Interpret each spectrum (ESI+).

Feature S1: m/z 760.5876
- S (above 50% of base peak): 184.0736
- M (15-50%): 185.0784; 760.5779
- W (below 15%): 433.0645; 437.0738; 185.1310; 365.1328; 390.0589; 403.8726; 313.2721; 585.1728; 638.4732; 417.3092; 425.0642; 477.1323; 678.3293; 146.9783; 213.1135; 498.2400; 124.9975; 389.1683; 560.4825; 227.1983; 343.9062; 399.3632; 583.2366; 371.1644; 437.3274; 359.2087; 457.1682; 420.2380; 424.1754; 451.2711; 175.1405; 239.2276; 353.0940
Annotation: Likely the lipid PC 34:1 (C42H82NO8P, [M+H]+). (p = 0.74). RT = 404 s.
Peak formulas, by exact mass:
- 760.5779 precursor
- 638.4732 C33H69NO8P+
- 560.4825 C32H67NO4P+
- 437.3274 C26H45O5+
- 399.3632 C28H47O+
- 313.2721 C19H37O3+
- 185.1310 C14H17+

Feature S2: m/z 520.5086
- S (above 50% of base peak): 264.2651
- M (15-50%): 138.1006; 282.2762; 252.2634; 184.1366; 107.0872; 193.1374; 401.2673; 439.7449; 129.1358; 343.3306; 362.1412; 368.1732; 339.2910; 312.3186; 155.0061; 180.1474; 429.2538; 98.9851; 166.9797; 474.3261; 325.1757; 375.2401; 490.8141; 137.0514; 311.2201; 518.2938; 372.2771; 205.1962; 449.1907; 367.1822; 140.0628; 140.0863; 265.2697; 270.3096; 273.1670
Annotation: Tentative composition C34H66NO2+. Some main peaks are unassigned, so the spectrum may be mixed. RT = 495 s

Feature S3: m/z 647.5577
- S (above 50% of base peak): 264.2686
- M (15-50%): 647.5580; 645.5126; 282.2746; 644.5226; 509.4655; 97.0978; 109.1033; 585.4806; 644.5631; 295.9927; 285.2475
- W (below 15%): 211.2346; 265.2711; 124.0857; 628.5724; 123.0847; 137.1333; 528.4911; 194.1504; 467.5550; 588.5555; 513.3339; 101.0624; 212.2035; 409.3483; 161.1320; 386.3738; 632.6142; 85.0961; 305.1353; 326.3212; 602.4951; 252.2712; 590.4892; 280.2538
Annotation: Fragments with one fitting formula: 161.1320 C12H17+, 137.1333 C10H17+. RT = 732 s

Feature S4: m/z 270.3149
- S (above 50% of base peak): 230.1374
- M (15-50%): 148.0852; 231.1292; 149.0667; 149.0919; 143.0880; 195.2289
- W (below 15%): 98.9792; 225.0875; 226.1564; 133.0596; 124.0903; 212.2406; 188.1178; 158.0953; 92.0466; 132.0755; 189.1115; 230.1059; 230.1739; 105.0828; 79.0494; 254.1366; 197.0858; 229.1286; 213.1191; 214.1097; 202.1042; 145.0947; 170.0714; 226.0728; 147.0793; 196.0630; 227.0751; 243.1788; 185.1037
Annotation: Tentative composition C18H40N+. Some main peaks are unassigned, so the spectrum may be mixed. RT = 757 s

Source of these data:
Organism listed for the study: Pseudomonas aeruginosa group
Mass spectrometer: maXis
Sample metadata: health: cystic fibrosis; setting: pH 7; material: sputum culture in artificial CF medium
Dataset: WinCF pH Experiments
Keywords: cystic fibrosis
Repository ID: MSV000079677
